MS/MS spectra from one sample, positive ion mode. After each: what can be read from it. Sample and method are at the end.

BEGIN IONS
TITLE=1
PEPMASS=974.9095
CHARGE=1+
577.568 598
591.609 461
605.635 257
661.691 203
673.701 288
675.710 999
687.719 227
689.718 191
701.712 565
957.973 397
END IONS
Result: Tentative composition C62H120NO6+. Eluted at 4381 s.

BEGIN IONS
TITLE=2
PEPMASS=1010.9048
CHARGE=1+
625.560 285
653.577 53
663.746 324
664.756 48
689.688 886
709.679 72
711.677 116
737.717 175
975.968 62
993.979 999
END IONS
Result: Tentative composition C65H120NO6+. This scan alone may not settle the call. Eluted at 4351 s.

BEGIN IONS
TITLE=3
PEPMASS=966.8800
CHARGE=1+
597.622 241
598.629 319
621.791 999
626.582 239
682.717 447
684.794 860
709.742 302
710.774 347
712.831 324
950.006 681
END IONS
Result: Tentative composition C61H117NNaO5+. This ion alone may not settle the call. Eluted at 4376 s.

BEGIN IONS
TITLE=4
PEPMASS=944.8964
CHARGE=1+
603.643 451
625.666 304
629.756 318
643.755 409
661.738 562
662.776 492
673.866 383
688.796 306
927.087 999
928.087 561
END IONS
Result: Tentative composition C61H118NO5+. This scan alone may not settle the call. Eluted at 4379 s.

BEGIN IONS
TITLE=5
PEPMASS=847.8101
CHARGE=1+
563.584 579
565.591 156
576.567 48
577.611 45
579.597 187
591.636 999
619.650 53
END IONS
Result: Tentative composition C55H107O5+. This scan alone may not settle the call. Much of the strong signal is not assigned to this ion. Eluted at 4354 s.

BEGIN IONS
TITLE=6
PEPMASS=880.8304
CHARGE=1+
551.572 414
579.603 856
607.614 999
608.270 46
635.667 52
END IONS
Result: Tentative composition C55H110NO6+. This scan alone may not settle the call. Eluted at 4374 s.

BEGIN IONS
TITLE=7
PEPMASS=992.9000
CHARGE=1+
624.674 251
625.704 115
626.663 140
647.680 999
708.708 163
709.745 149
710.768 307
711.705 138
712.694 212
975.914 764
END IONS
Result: Tentative composition C65H118NO5+. This scan alone may not settle the call. Eluted at 4367 s.

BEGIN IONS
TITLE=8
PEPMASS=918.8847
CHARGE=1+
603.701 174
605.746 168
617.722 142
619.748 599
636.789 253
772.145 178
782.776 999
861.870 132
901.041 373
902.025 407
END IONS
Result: Tentative composition C59H116NO5+. This scan alone may not settle the call. Eluted at 4383 s.

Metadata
Organism: Homo sapiens
Mass spectrometer: LTQ Orbitrap Velos
Preparation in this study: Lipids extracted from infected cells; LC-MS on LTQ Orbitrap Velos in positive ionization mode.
This injection: time: 12 h post-infection; material: cells; method: lipidomics, positive ionization, LTQ Orbitrap Velos; treatment: icSARS-CoV delta ORF6 mutant infection; strain: 2B4; dose: MOI 5
Study: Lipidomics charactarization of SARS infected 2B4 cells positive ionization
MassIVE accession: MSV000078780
